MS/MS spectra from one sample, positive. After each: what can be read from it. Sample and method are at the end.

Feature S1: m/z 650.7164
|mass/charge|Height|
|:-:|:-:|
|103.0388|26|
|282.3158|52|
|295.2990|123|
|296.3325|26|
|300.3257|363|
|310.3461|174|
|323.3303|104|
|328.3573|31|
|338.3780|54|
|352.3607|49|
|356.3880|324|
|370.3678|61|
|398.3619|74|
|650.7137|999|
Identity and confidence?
Formula candidates: C44H92NO+ (score 0.64, explains 73%). Assuming C44H92NO+: fragments: 356.3880 C23H50NO+, 338.3780 C23H48N+, 328.3573 C21H46NO+, 323.3303 C22H43O+, 310.3461 C21H44N+, 300.3257 C19H42NO+, 296.3325 C20H42N+, 295.2990 C20H39O+, 282.3158 C19H40N+. It comes off at 70.4 min.

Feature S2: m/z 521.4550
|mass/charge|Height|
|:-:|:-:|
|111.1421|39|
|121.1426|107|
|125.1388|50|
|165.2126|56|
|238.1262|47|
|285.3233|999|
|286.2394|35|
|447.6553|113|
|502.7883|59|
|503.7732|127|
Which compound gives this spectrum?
Ion formula C33H61O4+; adduct and structure open. A better scan would help confirm this. It comes off at 69.9 min.

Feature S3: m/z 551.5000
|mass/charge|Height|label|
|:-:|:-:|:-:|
|95.0856|207|C7H11+|
|96.0889|22||
|97.1012|79|C7H13+|
|109.1012|155|C8H13+|
|111.1169|42|C8H15+|
|121.1012|23|C9H13+|
|123.1168|89|C9H15+|
|135.1167|25|C10H15+|
|137.1324|53|C10H17+|
|151.1480|21|C11H19+|
|211.2055|25|C14H27O+|
|239.2369|142|C16H31O+|
|266.2558|24||
|551.5021|999|precursor|
Which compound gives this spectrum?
Tentative composition C35H67O4+. A better scan would help confirm this. It comes off at 70.6 min.

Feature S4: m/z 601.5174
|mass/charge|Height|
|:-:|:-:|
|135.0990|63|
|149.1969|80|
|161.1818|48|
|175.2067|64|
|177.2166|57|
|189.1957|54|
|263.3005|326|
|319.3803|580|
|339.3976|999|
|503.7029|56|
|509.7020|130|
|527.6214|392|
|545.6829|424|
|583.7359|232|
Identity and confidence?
Tentative composition C39H69O4+. A better scan would help confirm this. It comes off at 70.2 min.

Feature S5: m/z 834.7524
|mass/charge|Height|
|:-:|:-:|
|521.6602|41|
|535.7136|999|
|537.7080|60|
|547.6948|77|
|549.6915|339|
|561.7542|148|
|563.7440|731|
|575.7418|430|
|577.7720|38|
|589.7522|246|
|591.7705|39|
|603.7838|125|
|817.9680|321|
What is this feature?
Tentative composition C52H100NO6+. It comes off at 70.3 min.

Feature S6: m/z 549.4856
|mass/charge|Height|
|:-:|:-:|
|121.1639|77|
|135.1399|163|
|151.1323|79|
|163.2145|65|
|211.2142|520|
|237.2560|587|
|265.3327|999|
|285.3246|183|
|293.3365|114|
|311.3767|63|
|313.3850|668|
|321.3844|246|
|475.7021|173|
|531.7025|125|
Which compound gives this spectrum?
Ion formula C35H65O4+; adduct and structure open. A better scan would help confirm this. It comes off at 69.8 min.

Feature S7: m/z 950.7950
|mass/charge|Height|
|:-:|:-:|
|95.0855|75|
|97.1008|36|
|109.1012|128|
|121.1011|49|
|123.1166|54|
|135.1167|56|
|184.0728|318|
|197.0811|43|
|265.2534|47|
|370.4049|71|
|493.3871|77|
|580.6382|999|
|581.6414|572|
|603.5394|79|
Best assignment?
Small ions: 135.1167 C10H15+, 123.1166 C9H15+, 109.1012 C8H13+, 95.0855 C7H11+. It comes off at 69.6 min.

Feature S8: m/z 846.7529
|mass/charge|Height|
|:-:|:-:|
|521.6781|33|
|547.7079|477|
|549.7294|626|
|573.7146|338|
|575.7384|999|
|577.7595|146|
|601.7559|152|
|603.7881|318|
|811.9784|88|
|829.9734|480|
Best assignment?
Tentative composition C53H100NO6+. It comes off at 70.2 min.

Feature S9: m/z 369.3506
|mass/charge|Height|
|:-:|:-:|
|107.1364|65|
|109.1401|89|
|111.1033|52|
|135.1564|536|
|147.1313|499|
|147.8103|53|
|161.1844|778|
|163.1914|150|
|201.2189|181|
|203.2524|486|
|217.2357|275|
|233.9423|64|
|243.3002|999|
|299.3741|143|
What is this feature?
Ion formula C27H45+; adduct and structure open. A better scan would help confirm this. Much of the strong signal is not assigned to this ion. It comes off at 71.2 min.

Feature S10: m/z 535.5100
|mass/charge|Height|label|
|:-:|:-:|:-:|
|95.0855|158|C7H11+|
|97.1011|519|C7H13+|
|109.1012|120|C8H13+|
|111.1168|276|C8H15+|
|121.1012|70|C9H13+|
|123.1166|91|C9H15+|
|135.1164|69|C10H15+|
|137.1324|66|C10H17+|
|219.2098|74|C16H27+|
|237.2209|92|C16H29O+|
|282.3153|134||
|295.2621|62|C19H35O2+|
|296.3314|66||
|535.5115|999|precursor|
What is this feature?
Tentative composition C35H67O3+. It comes off at 71.3 min.

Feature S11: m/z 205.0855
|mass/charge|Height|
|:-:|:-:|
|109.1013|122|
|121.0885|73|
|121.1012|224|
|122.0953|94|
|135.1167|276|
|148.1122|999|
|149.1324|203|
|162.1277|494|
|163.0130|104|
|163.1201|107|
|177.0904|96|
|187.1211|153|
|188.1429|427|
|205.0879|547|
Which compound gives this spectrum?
Tentative composition C12H13O3+. The call may need more than this one scan. It comes off at 69.5 min.

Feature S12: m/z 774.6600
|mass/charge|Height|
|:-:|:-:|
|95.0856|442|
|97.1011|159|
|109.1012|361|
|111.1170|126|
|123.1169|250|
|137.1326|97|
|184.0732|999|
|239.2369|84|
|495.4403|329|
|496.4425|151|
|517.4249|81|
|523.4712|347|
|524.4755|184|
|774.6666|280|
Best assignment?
Small ions: 137.1326 C10H17+, 123.1169 C9H15+, 111.1170 C8H15+, 109.1012 C8H13+, 97.1011 C7H13+, 95.0856 C7H11+. It comes off at 69.8 min.

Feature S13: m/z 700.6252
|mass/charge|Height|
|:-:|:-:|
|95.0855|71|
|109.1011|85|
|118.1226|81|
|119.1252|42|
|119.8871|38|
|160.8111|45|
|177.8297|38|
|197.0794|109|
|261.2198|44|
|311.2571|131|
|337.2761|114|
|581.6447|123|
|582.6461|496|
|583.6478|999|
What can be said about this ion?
Small ions: 118.1226 C6H16NO+, 109.1011 C8H13+, 95.0855 C7H11+. It comes off at 69.7 min.

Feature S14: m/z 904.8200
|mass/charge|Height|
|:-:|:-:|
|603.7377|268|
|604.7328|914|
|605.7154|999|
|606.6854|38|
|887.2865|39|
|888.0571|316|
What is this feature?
Tentative composition C57H108NO6+. The selected precursor is its M+2 isotope peak. It comes off at 71.4 min.

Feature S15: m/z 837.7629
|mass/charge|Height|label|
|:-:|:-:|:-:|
|95.0856|903|C7H11+|
|109.1016|440|C8H13+|
|121.1018|349|C9H13+|
|123.1165|404|C9H15+|
|261.2204|999|C18H29O+|
|289.2524|714|C20H33O+|
|313.2719|487||
|339.2916|321|C24H37N+•|
|481.4441|312||
|499.4486|705|C29H59N2O4+|
|525.4630|860|C31H61N2O4+|
|549.4710|331||
|725.5980|424||
|781.6524|470||
What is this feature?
Tentative composition C51H101N2O6+. Another ion of the same compound would help confirm this. It comes off at 70.6 min.

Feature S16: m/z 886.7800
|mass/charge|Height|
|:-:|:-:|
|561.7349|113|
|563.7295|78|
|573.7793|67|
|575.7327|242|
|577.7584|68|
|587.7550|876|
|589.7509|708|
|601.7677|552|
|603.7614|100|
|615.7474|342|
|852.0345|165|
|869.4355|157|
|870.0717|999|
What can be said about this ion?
Tentative composition C56H104NO6+. A better scan would help confirm this. It comes off at 70.5 min.

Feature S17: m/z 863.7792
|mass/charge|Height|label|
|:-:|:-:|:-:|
|95.0856|999|C7H11+|
|97.1012|350|C7H13+|
|109.1015|554|C8H13+|
|121.1020|391|C9H13+|
|135.1164|516|C10H15+|
|261.2213|399|C18H29O+|
|289.2530|957|C20H33O+|
|339.2875|709||
|507.4584|500||
|525.4651|846||
|543.4758|460||
|553.5004|357||
|563.4944|489||
|564.4979|448|C35H66NO4+|
What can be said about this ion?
Tentative composition C53H103N2O6+. Another ion of the same compound would help confirm this. It comes off at 70.6 min.

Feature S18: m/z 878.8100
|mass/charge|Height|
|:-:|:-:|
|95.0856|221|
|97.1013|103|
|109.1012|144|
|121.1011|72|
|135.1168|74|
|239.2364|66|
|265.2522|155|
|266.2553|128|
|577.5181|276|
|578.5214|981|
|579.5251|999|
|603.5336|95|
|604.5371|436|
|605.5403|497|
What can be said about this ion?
Tentative composition C55H106NO6+. The selected precursor is its M+2 isotope peak. It comes off at 71.3 min.

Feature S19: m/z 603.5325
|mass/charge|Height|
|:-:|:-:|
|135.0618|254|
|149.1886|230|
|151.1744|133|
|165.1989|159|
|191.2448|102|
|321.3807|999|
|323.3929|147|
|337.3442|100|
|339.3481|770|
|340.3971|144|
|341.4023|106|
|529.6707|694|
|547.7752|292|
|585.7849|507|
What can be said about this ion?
Ion formula C39H71O4+; adduct and structure open. A better scan would help confirm this. It comes off at 70.5 min.

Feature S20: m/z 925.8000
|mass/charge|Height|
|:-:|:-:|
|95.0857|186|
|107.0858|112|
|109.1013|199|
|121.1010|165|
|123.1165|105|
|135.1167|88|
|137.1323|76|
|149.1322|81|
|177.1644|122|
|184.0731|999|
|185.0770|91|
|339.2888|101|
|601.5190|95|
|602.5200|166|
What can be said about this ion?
Small ions: 149.1322 C11H17+, 137.1323 C10H17+, 135.1167 C10H15+, 123.1165 C9H15+, 121.1010 C9H13+, 109.1013 C8H13+, 107.0858 C8H11+, 95.0857 C7H11+. It comes off at 70.4 min.

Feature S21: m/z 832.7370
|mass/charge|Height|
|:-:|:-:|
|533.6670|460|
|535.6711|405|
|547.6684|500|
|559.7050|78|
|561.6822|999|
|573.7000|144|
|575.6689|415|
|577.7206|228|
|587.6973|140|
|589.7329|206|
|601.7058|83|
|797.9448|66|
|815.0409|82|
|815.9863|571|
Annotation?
Tentative composition C52H98NO6+. It comes off at 69.6 min.

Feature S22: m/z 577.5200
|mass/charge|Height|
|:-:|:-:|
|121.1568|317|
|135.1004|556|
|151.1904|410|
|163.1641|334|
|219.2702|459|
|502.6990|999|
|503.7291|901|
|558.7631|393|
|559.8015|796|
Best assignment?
Ion formula C37H69O4+; adduct and structure open. A better scan would help confirm this. It comes off at 69.9 min.

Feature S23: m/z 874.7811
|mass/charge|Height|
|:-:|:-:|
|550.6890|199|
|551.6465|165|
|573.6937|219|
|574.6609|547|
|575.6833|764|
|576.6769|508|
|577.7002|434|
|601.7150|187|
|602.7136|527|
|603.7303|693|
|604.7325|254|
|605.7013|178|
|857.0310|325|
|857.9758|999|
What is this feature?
Tentative composition C55H104NO6+. A better scan would help confirm this. It comes off at 70.0 min.

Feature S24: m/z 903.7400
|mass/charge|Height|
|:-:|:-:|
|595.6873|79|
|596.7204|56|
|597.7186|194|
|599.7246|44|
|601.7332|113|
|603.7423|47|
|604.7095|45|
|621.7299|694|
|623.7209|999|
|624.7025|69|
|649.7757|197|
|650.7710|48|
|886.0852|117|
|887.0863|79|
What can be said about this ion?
Ion formula C57H100NaO6+; adduct and structure open. A better scan would help confirm this. It comes off at 70.4 min.

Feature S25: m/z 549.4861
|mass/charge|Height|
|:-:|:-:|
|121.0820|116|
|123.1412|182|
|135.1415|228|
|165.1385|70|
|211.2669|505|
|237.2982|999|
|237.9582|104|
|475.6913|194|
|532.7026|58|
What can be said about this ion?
Ion formula C35H65O4+; adduct and structure open. A better scan would help confirm this. It comes off at 70.8 min.

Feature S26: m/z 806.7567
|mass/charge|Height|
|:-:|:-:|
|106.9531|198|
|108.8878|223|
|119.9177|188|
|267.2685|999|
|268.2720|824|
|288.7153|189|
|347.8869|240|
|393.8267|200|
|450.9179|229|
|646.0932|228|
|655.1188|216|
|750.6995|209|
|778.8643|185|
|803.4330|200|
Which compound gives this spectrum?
Tentative composition C51H100NO5+. It comes off at 71.3 min.

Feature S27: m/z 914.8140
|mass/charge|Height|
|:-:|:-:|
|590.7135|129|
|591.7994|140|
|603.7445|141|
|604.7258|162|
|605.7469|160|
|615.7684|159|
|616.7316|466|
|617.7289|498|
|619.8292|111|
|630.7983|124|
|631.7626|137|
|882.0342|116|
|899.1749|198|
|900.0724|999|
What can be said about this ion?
Tentative composition C58H108NO6+. It comes off at 71.3 min.

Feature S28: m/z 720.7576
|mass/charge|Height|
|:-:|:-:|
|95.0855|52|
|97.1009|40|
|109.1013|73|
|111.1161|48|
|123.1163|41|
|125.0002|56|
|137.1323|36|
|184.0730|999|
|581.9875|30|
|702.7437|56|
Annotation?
Small ions: 109.1013 C8H13+, 95.0855 C7H11+. It comes off at 70.0 min.

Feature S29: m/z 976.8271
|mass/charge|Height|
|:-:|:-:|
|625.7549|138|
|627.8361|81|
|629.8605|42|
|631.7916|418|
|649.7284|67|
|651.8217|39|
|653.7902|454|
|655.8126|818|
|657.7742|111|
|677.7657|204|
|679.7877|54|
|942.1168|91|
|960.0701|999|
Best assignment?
Ion formula C63H110NO6+; adduct and structure open. A better scan would help confirm this. It comes off at 71.2 min.

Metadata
Source: Homo sapiens
Mass spectrometer: LTQ Orbitrap Velos
Study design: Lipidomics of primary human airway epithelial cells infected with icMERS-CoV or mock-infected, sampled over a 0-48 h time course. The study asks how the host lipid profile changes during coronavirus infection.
Time: 0 h
Material: primary human airway epithelial cells
Method: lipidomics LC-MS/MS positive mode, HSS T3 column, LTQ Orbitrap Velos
Treatment: icMERS-CoV infection
Dataset: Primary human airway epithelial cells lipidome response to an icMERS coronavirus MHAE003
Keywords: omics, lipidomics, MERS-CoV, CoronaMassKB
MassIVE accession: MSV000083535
